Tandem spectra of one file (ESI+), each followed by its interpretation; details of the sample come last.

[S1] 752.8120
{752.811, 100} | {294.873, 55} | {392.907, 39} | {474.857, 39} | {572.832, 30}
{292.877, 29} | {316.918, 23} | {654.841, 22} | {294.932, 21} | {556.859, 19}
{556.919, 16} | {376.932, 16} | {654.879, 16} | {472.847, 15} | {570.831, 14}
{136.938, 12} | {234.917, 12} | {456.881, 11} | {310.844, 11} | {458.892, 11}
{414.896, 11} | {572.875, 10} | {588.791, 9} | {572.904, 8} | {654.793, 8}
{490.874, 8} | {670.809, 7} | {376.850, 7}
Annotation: Losses from the precursor: H3PO4 to 654.841. Candidate ion formulas, none certain: C18H8BrCl2N2O22+, score 0.09. Observed at 0.4 min.

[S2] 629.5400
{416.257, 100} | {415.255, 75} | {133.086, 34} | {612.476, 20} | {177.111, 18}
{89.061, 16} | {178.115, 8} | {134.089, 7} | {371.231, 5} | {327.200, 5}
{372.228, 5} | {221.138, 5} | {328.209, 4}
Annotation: Ion formula probably C36H73N2O6+. This ion alone may not settle the call. Observed at 2.4 min.

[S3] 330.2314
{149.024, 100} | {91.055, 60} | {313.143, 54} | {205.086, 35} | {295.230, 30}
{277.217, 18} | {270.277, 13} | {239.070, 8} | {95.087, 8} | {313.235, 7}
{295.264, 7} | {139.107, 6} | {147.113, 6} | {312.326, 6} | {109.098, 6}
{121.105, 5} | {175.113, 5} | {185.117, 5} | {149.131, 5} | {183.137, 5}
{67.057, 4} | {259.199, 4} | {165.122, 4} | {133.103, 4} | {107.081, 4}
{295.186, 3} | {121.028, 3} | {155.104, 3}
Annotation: Fragments with one fitting formula: 95.087 C7H11+, 91.055 C7H7+. Observed at 2.8 min.

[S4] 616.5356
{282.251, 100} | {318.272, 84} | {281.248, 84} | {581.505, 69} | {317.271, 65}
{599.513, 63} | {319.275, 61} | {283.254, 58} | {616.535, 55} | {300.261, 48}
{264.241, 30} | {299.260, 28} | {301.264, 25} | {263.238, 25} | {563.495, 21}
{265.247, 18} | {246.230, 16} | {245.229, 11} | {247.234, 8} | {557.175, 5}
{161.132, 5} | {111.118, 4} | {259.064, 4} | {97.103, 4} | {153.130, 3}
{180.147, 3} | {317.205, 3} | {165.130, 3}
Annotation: Losses from the precursor: NH3 to 599.513, H2O + NH3 to 581.505. Observed at 2.9 min.

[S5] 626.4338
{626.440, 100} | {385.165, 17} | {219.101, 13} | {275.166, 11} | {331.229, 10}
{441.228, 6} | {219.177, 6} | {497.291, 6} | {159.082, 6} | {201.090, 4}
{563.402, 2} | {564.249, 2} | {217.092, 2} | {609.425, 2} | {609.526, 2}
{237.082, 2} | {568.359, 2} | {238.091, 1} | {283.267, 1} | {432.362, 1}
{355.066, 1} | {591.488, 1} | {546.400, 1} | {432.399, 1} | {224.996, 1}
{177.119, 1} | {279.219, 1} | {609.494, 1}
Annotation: [M+NH4]+ of C38H56O6; best candidate, uncertain: CC(C)(C)c1cc(CCC(=O)OCC=CCOC(=O)CCc2cc(C(C)(C)C)c(O)c(C(C)(C)C)c2)cc(C(C)(C)C)c1O. Confidence 0.54. Observed at 4.4 min.
Possible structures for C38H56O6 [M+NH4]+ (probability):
  CC(C)(C)c1cc(CCC(=O)OCC=CCOC(=O)CCc2cc(C(C)(C)C)c(O)c(C(C)(C)C)c2)cc(C(C)(C)C)c1O (0.54)
  something else (0.46)
Annotated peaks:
  626.440 precursor
  546.400 C36H52NO3+ (C2H8O3 lost)
  497.291 C30H41O6+ (C8H19N lost)
  441.228 C26H33O6+ (C12H27N lost)
  432.362 C31H46N+ (C7H14O6 lost)
  385.165 C22H25O6+
  331.229 C21H31O3+
  279.219 C14H31O5+
  275.166 C17H23O3+
  219.101 C13H15O3+
  201.090 C13H13O2+
  159.082 C11H11O+

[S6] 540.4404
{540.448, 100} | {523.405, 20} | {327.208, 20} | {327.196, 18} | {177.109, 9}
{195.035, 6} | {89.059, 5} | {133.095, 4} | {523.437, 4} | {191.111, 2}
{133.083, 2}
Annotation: Ion formula probably C28H62NO8+. This scan alone may not settle the call. Observed at 5.3 min.

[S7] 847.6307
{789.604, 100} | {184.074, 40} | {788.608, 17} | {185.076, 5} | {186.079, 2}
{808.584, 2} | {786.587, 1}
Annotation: A weak lead: PC O-42:7, C50H88NO7P, [M+H]+. What was isolated is the M+1 isotope of that ion. Confidence 0.58. Observed at 7.2 min.

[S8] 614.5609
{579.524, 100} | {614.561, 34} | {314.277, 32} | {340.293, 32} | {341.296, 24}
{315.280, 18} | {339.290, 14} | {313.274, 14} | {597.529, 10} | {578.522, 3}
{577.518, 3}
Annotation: The ion is C37H74NO5+. What was isolated is the M+2 isotope of that ion. Confidence 0.91. Observed at 8.1 min.

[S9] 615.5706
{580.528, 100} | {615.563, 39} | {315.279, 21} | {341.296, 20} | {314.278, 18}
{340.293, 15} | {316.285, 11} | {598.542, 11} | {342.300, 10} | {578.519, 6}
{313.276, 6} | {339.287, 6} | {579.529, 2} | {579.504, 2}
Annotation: Candidate ion formulas, none certain: C36H75N2O5+, score 0.31. Observed at 8.1 min.

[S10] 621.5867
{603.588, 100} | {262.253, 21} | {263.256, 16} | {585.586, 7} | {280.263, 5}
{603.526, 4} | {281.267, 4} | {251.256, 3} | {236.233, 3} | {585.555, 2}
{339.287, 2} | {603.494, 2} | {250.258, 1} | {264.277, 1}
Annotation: Candidate ion formulas, none certain: C39H77N2O3+, score 0.09. Observed at 8.2 min.

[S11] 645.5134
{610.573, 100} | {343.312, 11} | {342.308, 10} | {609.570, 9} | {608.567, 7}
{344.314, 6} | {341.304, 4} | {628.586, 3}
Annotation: Reads as inorganic or metal-containing ion. Confidence 0.80. Observed at 8.9 min.

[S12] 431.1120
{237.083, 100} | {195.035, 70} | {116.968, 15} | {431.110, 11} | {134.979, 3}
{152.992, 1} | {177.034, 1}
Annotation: Candidate ion formulas, none certain: C21H18F3N4OS+, score 0.36. Observed at 9.7 min.

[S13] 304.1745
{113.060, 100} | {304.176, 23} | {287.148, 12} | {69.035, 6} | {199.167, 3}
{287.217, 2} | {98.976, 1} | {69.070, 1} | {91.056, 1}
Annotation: Likely C=C(C)C(=O)OCCOCCOCCOC(=O)C(=C)C (C14H22O6, [M+NH4]+). Class: Carboxylic acids and derivatives. Confidence 0.79. Observed at 9.8 min.
Possible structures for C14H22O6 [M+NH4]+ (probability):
  C=C(C)C(=O)OCCOCCOCCOC(=O)C(=C)C (0.79)
  something else (0.21)
Annotated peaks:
  304.176 precursor
  287.148 C14H23O6+ (NH3 lost)
  113.060 C6H9O2+ from *CCOC(=O)C(=C)C
  69.035 C4H5O+ from *C(=O)C(=C)C

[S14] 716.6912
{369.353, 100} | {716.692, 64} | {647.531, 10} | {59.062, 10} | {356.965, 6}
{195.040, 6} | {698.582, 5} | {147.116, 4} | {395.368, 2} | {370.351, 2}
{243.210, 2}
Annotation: Candidate ion formulas, none certain: C47H90NO3+, score 0.39. Observed at 10.9 min.

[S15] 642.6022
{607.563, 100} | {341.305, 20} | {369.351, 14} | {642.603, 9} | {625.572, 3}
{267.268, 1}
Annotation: Ion formula probably C39H80NO5+. Observed at 11.1 min.
Annotated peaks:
  642.603 precursor
  607.563 C39H75O4+ (H2O + NH3 lost)
  341.305 C21H41O3+

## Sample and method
Organism or sample type: Homo sapiens
Run details: material: fasted plasma; method: positive mode QTOF; clinical group: healthy control
Project: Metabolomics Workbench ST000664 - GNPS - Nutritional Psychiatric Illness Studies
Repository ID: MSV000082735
